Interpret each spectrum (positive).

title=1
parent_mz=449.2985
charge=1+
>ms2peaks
  69.0704 : 0.012 [C5H9+]
  81.0704 : 0.019 [C6H9+]
  85.0286 : 0.010 [C4H5O2+]
  89.0598 : 0.014
  93.0700 : 0.012 [C7H9+]
  95.0856 : 0.018 [C7H11+]
  105.0702 : 0.012 [C8H9+]
  107.0855 : 0.012 [C8H11+]
  109.1015 : 0.014 [C8H13+]
  119.0856 : 0.010 [C9H11+]
  121.1013 : 0.013 [C9H13+]
  123.0530 : 0.041 [C4H8N2NaO+]
  124.0367 : 0.016 [C4H7NNaO2+]
  133.0647 : 0.011 [C9H9O+]
  135.0804 : 0.009 [C9H11O+]
  140.0681 : 0.009 [C5H11NNaO2+]
  151.0480 : 0.151 [C5H8N2NaO2+]
  152.0320 : 0.141 [C5H7NNaO3+]
  169.0586 : 0.146 [C5H10N2NaO3+]
  299.1393 : 0.014
  302.2449 : 0.084 [C18H33NNaO+]
  303.2474 : 0.014
  321.2411 : 0.021
  404.2777 : 0.024 [C22H39NNaO4+ (loss of CH3NO)]
  431.2845 : 0.018
  432.2729 : 0.075 [C23H39NNaO5+ (loss of NH3)]
  433.2754 : 0.021
  449.2993 : 1.000 [C23H42N2NaO5+ precursor]
-> Ion C23H42N2NaO5+, likely [M+Na]+ of C23H42N2O5; structure open. Estimated probability 0.87. Eluted at 213 s.
Ranked candidates for C23H42N2O5 [M+Na]+: CCCCCCCCCC(=O)CCCCCCCC(=O)NC(CCC(N)=O)C(=O)O (in silico): 0.04 | CCCCCCCC(=O)CCCCCCCCCC(=O)NC(CCC(N)=O)C(=O)O (in silico): 0.03 | CCCCCCCCC(=O)CCCCCCCCC(=O)NC(CCC(N)=O)C(=O)O (in silico): 0.03 | other: 0.90

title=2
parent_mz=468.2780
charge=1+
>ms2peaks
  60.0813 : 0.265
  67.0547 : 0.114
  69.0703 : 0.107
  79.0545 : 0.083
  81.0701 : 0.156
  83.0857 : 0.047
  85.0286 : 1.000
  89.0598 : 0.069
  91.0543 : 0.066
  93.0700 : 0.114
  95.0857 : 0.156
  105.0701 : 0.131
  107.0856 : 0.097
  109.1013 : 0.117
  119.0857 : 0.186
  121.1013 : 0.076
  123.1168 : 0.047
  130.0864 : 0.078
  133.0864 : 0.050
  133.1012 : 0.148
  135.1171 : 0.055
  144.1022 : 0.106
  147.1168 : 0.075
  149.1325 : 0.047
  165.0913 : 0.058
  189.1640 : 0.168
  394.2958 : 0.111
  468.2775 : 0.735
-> Candidate ion formulas, none certain: C25H42NO5S+ 0.75. If C25H42NO5S+: peaks explained: 394.2958 C23H40NO4+, 189.1640 C14H21+, 165.0913 C10H13O2+, 149.1325 C11H17+, 147.1168 C11H15+, 144.1022 C7H14NO2+, 135.1171 C10H15+, 133.1012 C10H13+, 130.0864 C6H12NO2+, 123.1168 C9H15+, 121.1013 C9H13+, 119.0857 C9H11+, 109.1013 C8H13+, 107.0856 C8H11+, 105.0701 C8H9+, 95.0857 C7H11+, 93.0700 C7H9+, 91.0543 C7H7+, 85.0286 C4H5O2+, 83.0857 C6H11+, 81.0701 C6H9+, 79.0545 C6H7+, 69.0703 C5H9+, 67.0547 C5H7+, 60.0813 C3H10N+. Eluted at 214 s.

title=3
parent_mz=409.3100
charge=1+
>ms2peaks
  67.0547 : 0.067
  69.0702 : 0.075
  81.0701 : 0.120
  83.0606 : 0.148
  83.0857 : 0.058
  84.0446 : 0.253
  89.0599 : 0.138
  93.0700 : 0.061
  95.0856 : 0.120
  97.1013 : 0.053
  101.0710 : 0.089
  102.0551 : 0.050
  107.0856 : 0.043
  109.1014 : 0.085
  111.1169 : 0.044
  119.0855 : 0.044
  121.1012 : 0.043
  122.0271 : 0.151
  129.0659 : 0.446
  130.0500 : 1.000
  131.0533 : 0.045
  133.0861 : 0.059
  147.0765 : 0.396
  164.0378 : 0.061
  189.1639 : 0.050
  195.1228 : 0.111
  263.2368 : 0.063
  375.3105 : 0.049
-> Small ions: 147.0765 C5H11N2O3+, 130.0500 C5H8NO3+, 129.0659 C5H9N2O2+, 109.1014 C8H13+, 102.0551 C4H8NO2+, 101.0710 C4H9N2O+, 97.1013 C7H13+, 95.0856 C7H11+, 93.0700 C7H9+, 89.0599 C4H9O2+, 84.0446 C4H6NO+, 83.0857 C6H11+, 83.0606 C4H7N2+, 81.0701 C6H9+, 69.0702 C5H9+, 67.0547 C5H7+. Commonly read as 84.0446 (glutamate or glutamine fragment), though other structures fit. Candidate ion formulas, none certain: C20H45N2O4S+ 0.33. Eluted at 214 s.

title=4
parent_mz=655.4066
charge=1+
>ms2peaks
  57.0704 : 0.031
  69.0703 : 0.110 [C5H9+]
  81.0702 : 0.175 [C6H9+]
  83.0858 : 0.061 [C6H11+]
  89.0598 : 0.028
  95.0857 : 0.150 [C7H11+]
  97.1013 : 0.046 [C7H13+]
  109.1013 : 0.111 [C8H13+]
  111.1168 : 0.036
  121.1013 : 0.031
  123.1169 : 0.093 [C9H15+]
  135.1169 : 0.028
  137.1326 : 0.090 [C10H17+]
  149.0964 : 0.048 [C10H13O+]
  165.0913 : 1.000 [C10H13O2+]
  166.0946 : 0.094
  177.0911 : 0.052 [C11H13O2+]
  191.1067 : 0.066 [C12H15O2+]
  203.1067 : 0.051 [C13H15O2+]
  203.1433 : 0.030
  205.1226 : 0.169 [C13H17O2+]
  217.1230 : 0.032
  219.1384 : 0.028
  231.1382 : 0.049 [C15H19O2+]
  339.2511 : 0.161
  340.2547 : 0.034
  425.3417 : 0.222 [C29H45O2+]
  426.3450 : 0.069
-> Best ion formula, uncertain: C35H59O11+. Estimated probability 0.71. Eluted at 216 s.
Ranked candidates for C35H58O11 [M+H]+: Cc1c(C)c2c(c(C)c1OC1OC(C(=O)O)C(O)C(O)C1O)CCC(C)(CCCC(C)CCCC(C)(O)CCC(O)C(C)(C)O)O2 (in silico): 0.12 | Cc1c(C)c2c(c(C)c1O)CCC(C)(CCCC(C)CCCC(C)(O)CCC(O)C(C)(C)OC1OC(C(=O)O)C(O)C(O)C1O)O2 (in silico): 0.04 | other: 0.84

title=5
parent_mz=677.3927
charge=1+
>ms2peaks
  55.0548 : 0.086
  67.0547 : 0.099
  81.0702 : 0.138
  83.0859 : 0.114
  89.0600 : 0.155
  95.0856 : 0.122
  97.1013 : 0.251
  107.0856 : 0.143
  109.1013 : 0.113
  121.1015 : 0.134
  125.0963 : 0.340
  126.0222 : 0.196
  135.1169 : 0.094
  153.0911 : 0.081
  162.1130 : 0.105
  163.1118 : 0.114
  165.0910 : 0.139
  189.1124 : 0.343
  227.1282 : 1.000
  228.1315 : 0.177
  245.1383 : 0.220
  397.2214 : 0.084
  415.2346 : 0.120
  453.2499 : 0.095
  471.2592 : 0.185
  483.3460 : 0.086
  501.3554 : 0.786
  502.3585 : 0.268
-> Small ions: 162.1130 C7H16NO3+, 135.1169 C10H15+, 121.1015 C9H13+, 109.1013 C8H13+, 107.0856 C8H11+, 97.1013 C7H13+, 95.0856 C7H11+, 89.0600 C4H9O2+, 83.0859 C6H11+, 81.0702 C6H9+, 67.0547 C5H7+, 55.0548 C4H7+. Commonly read as 89.0600 (polyethylene glycol unit), though other structures fit. Eluted at 218 s.

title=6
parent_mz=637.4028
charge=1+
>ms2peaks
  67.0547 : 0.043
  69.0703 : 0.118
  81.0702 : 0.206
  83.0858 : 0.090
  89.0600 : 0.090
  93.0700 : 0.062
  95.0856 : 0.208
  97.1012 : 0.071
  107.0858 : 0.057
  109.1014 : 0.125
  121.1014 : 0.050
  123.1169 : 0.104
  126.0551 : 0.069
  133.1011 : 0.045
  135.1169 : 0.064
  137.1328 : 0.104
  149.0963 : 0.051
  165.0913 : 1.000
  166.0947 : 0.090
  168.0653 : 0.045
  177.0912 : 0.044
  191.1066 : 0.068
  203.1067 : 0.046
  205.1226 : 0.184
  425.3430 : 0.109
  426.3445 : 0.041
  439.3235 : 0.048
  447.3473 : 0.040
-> Small ions: 137.1328 C10H17+, 135.1169 C10H15+, 123.1169 C9H15+, 121.1014 C9H13+, 109.1014 C8H13+, 107.0858 C8H11+, 97.1012 C7H13+, 95.0856 C7H11+, 93.0700 C7H9+, 89.0600 C4H9O2+, 83.0858 C6H11+, 81.0702 C6H9+, 69.0703 C5H9+. Eluted at 218 s.

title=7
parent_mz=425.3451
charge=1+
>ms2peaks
  67.0547 : 0.076 [C5H7+]
  69.0703 : 0.166 [C5H9+]
  81.0701 : 0.281 [C6H9+]
  83.0858 : 0.095 [C6H11+]
  89.0598 : 0.074
  93.0700 : 0.070 [C7H9+]
  95.0857 : 0.217 [C7H11+]
  97.1015 : 0.066 [C7H13+]
  99.0442 : 0.113 [C5H7O2+]
  99.0806 : 0.069 [C6H11O+]
  107.0858 : 0.081 [C8H11+]
  109.1014 : 0.184 [C8H13+]
  119.0857 : 0.060 [C9H11+]
  123.1169 : 0.092 [C9H15+]
  129.0659 : 0.082
  130.0501 : 0.081
  135.1172 : 0.057 [C10H15+]
  137.1326 : 0.100 [C10H17+]
  147.0765 : 0.091
  147.1169 : 0.070 [C11H15+]
  149.0966 : 0.058 [C10H13O+]
  149.1326 : 0.054 [C11H17+]
  165.0912 : 1.000 [C10H13O2+]
  166.0945 : 0.098
  205.1228 : 0.100 [C13H17O2+]
  217.1226 : 0.076 [C14H17O2+]
  353.2841 : 0.054 [C25H37O+ (loss of C4H8O)]
  425.3432 : 0.093 [C29H45O2+ precursor]
-> [M+H]+ of C29H44O2; best candidate, uncertain: alpha-Tocotrienol, CC(C)=CCCC(C)=CCCC(C)=CCCC1(C)CCc2c(C)c(O)c(C)c(C)c2O1. Estimated probability 0.64. Eluted at 218 s.
Ranked candidates for C29H44O2 [M+H]+: alpha-Tocotrienol, CC(C)=CCCC(C)=CCCC(C)=CCCC1(C)CCc2c(C)c(O)c(C)c(C)c2O1: 0.64 | C=CC(=C(C)CCC=C(C)CCCC(C)C)C1(C)CCc2c(C)c(O)c(C)c(C)c2O1: 0.03 | other: 0.33

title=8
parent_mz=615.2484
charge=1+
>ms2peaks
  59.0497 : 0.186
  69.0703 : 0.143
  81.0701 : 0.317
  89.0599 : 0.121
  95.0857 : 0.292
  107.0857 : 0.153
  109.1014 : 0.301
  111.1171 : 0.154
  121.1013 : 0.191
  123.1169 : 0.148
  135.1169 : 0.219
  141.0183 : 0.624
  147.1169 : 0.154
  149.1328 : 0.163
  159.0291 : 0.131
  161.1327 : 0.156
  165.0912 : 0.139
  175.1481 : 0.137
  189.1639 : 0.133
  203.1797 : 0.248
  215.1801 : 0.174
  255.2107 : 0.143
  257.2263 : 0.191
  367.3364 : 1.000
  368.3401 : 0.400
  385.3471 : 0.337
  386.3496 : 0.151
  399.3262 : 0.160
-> Small ions: 161.1327 C12H17+, 149.1328 C11H17+, 147.1169 C11H15+, 135.1169 C10H15+, 123.1169 C9H15+, 121.1013 C9H13+, 111.1171 C8H15+, 109.1014 C8H13+, 107.0857 C8H11+, 95.0857 C7H11+, 89.0599 C4H9O2+, 81.0701 C6H9+, 69.0703 C5H9+, 59.0497 C3H7O+. Eluted at 219 s.

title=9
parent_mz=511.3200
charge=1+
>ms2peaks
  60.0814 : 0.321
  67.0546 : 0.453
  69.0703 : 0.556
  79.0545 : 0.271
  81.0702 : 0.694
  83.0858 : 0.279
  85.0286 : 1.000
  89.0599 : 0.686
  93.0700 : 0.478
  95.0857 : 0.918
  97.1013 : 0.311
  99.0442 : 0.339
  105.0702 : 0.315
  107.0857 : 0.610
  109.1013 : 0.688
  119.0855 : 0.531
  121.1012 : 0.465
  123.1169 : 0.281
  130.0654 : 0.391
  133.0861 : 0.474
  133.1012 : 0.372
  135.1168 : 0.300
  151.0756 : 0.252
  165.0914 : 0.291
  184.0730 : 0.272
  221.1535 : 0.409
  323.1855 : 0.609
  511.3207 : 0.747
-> Small ions: 135.1168 C10H15+, 133.1012 C10H13+, 130.0654 C9H8N+, 123.1169 C9H15+, 121.1012 C9H13+, 119.0855 C9H11+, 109.1013 C8H13+, 107.0857 C8H11+, 105.0702 C8H9+, 97.1013 C7H13+, 95.0857 C7H11+, 93.0700 C7H9+, 89.0599 C4H9O2+, 85.0286 C4H5O2+, 83.0858 C6H11+, 81.0702 C6H9+, 79.0545 C6H7+, 69.0703 C5H9+, 67.0546 C5H7+, 60.0814 C3H10N+. Commonly read as 130.0654 (indole methylene), 89.0599 (polyethylene glycol unit), 85.0286 (the acylcarnitine marker), though other structures fit. Eluted at 222 s.

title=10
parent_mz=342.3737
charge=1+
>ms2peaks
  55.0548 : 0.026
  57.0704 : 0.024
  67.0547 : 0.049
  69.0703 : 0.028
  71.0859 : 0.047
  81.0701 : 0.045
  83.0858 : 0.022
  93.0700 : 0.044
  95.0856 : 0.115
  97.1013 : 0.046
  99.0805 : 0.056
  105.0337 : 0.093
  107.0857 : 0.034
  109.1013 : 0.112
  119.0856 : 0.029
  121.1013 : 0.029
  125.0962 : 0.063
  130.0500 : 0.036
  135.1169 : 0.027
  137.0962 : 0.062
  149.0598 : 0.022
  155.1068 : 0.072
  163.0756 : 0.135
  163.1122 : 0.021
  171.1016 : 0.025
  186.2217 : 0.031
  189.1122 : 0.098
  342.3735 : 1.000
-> Best ion formula, uncertain: C22H48NO+. Eluted at 223 s.

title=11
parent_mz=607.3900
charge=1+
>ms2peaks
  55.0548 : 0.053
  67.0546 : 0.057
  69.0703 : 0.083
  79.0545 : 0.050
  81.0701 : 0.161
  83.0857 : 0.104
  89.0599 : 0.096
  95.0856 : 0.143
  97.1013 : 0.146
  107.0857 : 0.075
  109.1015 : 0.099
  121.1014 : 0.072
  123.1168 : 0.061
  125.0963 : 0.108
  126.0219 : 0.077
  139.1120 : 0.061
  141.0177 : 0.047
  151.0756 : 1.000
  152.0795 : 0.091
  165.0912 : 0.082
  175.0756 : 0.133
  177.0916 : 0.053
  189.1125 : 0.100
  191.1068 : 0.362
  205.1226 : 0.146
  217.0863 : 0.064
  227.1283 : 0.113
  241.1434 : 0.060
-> Small ions: 123.1168 C9H15+, 121.1014 C9H13+, 109.1015 C8H13+, 107.0857 C8H11+, 97.1013 C7H13+, 95.0856 C7H11+, 89.0599 C4H9O2+, 83.0857 C6H11+, 81.0701 C6H9+, 79.0545 C6H7+, 69.0703 C5H9+, 67.0546 C5H7+, 55.0548 C4H7+. Eluted at 224 s.

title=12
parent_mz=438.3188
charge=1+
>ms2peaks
  57.0705 : 0.091 [C4H9+]
  60.0813 : 0.221 [C3H10N+]
  67.0547 : 0.168 [C5H7+]
  69.0703 : 0.150 [C5H9+]
  71.0496 : 0.113 [C4H7O+]
  71.0859 : 0.077 [C5H11+]
  79.0545 : 0.088 [C6H7+]
  81.0701 : 0.306 [C6H9+]
  83.0857 : 0.093 [C6H11+]
  85.0286 : 0.221 [C4H5O2+]
  89.0598 : 0.116
  91.0542 : 0.121 [C7H7+]
  93.0699 : 0.173 [C7H9+]
  95.0857 : 0.360 [C7H11+]
  97.0649 : 0.076 [C6H9O+]
  105.0699 : 0.124 [C8H9+]
  107.0856 : 0.136 [C8H11+]
  109.1013 : 0.210 [C8H13+]
  119.0857 : 0.147 [C9H11+]
  121.1013 : 0.162 [C9H13+]
  123.1171 : 0.093 [C9H15+]
  133.0862 : 0.077
  133.1013 : 0.189 [C10H13+]
  135.1169 : 0.133 [C10H15+]
  147.1169 : 0.107 [C11H15+]
  161.1327 : 0.077 [C12H17+]
  217.1956 : 0.108 [C16H25+]
  438.3219 : 1.000 [C25H44NO5+ precursor]
-> Tentatively the lipid CAR 18:3;O (C25H43NO5, [M+H]+). Estimated probability 0.61. Eluted at 224 s.

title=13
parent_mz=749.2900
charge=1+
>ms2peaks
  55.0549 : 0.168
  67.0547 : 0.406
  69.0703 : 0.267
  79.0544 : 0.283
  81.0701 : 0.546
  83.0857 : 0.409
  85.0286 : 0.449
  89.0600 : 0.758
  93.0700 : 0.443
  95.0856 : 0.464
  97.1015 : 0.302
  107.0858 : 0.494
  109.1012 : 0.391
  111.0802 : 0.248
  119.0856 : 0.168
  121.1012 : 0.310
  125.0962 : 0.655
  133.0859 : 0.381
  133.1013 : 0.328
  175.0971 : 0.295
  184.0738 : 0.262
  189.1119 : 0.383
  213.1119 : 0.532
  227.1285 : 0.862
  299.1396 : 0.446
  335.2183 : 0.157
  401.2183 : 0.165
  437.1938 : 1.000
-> Small ions: 133.1013 C10H13+, 121.1012 C9H13+, 119.0856 C9H11+, 109.1012 C8H13+, 107.0858 C8H11+, 97.1015 C7H13+, 95.0856 C7H11+, 93.0700 C7H9+, 89.0600 C4H9O2+, 85.0286 C4H5O2+, 83.0857 C6H11+, 81.0701 C6H9+, 79.0544 C6H7+, 69.0703 C5H9+, 67.0547 C5H7+, 55.0549 C4H7+. Commonly read as 89.0600 (polyethylene glycol unit), though other structures fit. Eluted at 226 s.

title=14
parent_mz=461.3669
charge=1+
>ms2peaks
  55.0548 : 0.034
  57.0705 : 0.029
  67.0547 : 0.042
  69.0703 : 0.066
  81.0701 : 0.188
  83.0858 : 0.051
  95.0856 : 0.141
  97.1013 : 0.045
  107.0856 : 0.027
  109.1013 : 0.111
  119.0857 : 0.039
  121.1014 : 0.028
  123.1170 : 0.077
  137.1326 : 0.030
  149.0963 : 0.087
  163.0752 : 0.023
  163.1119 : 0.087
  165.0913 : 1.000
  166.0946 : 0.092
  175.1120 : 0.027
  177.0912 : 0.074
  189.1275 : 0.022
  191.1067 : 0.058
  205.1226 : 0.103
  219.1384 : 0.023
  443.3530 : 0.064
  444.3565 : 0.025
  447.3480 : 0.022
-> Small ions: 123.1170 C9H15+, 109.1013 C8H13+, 95.0856 C7H11+, 83.0858 C6H11+, 81.0701 C6H9+, 69.0703 C5H9+. Candidate ion formulas, none certain: C26H53O4S+ 0.40. Eluted at 228 s.

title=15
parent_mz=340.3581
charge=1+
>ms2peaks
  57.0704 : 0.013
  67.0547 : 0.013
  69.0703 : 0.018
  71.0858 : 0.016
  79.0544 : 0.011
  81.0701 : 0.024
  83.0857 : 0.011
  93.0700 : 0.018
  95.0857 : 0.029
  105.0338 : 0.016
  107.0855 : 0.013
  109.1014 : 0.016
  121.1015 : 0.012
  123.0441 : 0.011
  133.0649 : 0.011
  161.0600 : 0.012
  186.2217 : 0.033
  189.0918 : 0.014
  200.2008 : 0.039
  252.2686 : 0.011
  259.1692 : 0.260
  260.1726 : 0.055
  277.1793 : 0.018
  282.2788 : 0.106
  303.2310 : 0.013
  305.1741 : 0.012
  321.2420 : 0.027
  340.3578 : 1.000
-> Small ions: 109.1014 C8H13+, 107.0855 C8H11+, 95.0857 C7H11+, 93.0700 C7H9+, 81.0701 C6H9+, 71.0858 C5H11+, 69.0703 C5H9+, 67.0547 C5H7+. Eluted at 229 s.

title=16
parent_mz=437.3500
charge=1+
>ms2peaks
  70.0655 : 0.227 [C4H8N+]
  81.0701 : 0.190 [C6H9+]
  89.0599 : 0.191
  95.0857 : 0.160 [C7H11+]
  107.0856 : 0.121 [C8H11+]
  109.1014 : 0.097 [C8H13+]
  112.0870 : 0.118 [C5H10N3+]
  113.0963 : 0.122 [C7H13O+]
  115.0868 : 0.098 [C5H11N2O+]
  116.0707 : 0.160 [C5H10NO2+]
  121.1012 : 0.094 [C9H13+]
  133.0860 : 0.124
  141.0182 : 0.148
  145.1015 : 0.116 [C11H13+]
  149.0596 : 0.092 [C9H9O2+]
  158.0926 : 0.330 [C6H12N3O2+]
  159.0293 : 0.093
  159.1171 : 0.097 [C12H15+]
  169.0134 : 0.095
  175.1192 : 0.197 [C6H15N4O2+]
  187.0240 : 0.217
  193.0648 : 0.113 [C14H9O+]
  213.1636 : 0.102 [C16H21+]
  215.0188 : 0.090
  349.2902 : 0.091
  367.3000 : 1.000 [C24H37N3+•]
  385.3109 : 0.409 [C24H39N3O+•]
  437.3487 : 0.978 [C24H45N4O3+ precursor]
-> Best ion formula, uncertain: C24H45N4O3+. Estimated probability 0.80. Eluted at 230 s.

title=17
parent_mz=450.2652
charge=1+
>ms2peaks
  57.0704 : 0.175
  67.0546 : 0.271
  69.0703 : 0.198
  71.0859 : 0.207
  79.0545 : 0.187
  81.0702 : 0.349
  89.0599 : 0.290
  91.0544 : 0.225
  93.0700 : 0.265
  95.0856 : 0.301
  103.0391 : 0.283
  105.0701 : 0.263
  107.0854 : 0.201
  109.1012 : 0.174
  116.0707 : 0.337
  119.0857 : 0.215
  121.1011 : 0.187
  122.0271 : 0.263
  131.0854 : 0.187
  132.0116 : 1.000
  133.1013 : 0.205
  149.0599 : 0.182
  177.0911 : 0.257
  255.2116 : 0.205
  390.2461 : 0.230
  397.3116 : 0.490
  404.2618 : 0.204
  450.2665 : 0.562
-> Neutral losses: CH2O2 to 404.2618, C2H4O2 to 390.2461. Small ions: 133.1013 C10H13+, 131.0854 C10H11+, 121.1011 C9H13+, 119.0857 C9H11+, 116.0707 C5H10NO2+, 109.1012 C8H13+, 107.0854 C8H11+, 105.0701 C8H9+, 103.0391 C4H7O3+, 95.0856 C7H11+, 93.0700 C7H9+, 91.0544 C7H7+, 89.0599 C4H9O2+, 81.0702 C6H9+, 79.0545 C6H7+, 71.0859 C5H11+, 69.0703 C5H9+, 67.0546 C5H7+, 57.0704 C4H9+. Commonly read as 91.0544 (benzyl or tropylium), 89.0599 (polyethylene glycol unit), though other structures fit. Eluted at 235 s.

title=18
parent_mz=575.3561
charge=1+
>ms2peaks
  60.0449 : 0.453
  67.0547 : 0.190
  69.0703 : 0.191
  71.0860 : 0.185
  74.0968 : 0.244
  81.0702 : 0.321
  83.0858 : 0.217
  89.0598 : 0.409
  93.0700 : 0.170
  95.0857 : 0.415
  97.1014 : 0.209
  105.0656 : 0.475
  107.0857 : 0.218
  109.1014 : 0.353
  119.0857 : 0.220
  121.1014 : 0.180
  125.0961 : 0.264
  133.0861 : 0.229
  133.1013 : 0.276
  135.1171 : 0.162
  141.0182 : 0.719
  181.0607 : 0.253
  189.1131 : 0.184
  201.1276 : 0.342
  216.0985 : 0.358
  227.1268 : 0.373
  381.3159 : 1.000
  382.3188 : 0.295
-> Small ions: 135.1171 C10H15+, 133.1013 C10H13+, 121.1014 C9H13+, 119.0857 C9H11+, 109.1014 C8H13+, 107.0857 C8H11+, 105.0656 C3H9N2O2+, 97.1014 C7H13+, 95.0857 C7H11+, 93.0700 C7H9+, 89.0598 C4H9O2+, 83.0858 C6H11+, 81.0702 C6H9+, 74.0968 C4H12N+, 71.0860 C5H11+, 69.0703 C5H9+, 67.0547 C5H7+, 60.0449 C2H6NO+. Commonly read as 89.0598 (polyethylene glycol unit), though other structures fit. Eluted at 235 s.

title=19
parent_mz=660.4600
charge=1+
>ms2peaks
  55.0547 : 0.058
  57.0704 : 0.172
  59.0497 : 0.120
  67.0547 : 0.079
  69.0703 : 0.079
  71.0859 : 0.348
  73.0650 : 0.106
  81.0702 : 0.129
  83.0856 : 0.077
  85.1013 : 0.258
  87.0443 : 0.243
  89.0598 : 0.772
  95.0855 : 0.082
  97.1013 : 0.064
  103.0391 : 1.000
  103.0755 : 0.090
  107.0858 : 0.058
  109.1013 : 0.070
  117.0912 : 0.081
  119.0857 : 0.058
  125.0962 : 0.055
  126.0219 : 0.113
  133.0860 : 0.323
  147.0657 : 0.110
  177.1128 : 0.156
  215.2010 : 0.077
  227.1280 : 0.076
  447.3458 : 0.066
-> Candidate ion formulas, none certain: C35H67NO8P+ 0.62. If right, neutral C35H66NO8P, [M+H]+. If C35H67NO8P+: peaks explained: 447.3458 C28H47O4+, 227.1280 C12H19O4+, 215.2010 C13H27O2+, 147.0657 C6H11O4+, 125.0962 C8H13O+, 119.0857 C9H11+, 117.0912 C6H13O2+, 109.1013 C8H13+, 107.0858 C8H11+, 103.0755 C5H11O2+, 103.0391 C4H7O3+, 97.1013 C7H13+, 95.0855 C7H11+, 87.0443 C4H7O2+, 85.1013 C6H13+, 83.0856 C6H11+, 81.0702 C6H9+, 73.0650 C4H9O+, 71.0859 C5H11+, 69.0703 C5H9+, 67.0547 C5H7+, 59.0497 C3H7O+, 57.0704 C4H9+, 55.0547 C4H7+. Eluted at 237 s.

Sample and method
Species: Homo sapiens
Instrument: Q Exactive
Method: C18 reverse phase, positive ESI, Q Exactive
Extract: ethanol-water (9:1)
Time: day 7
Material: feces
MassIVE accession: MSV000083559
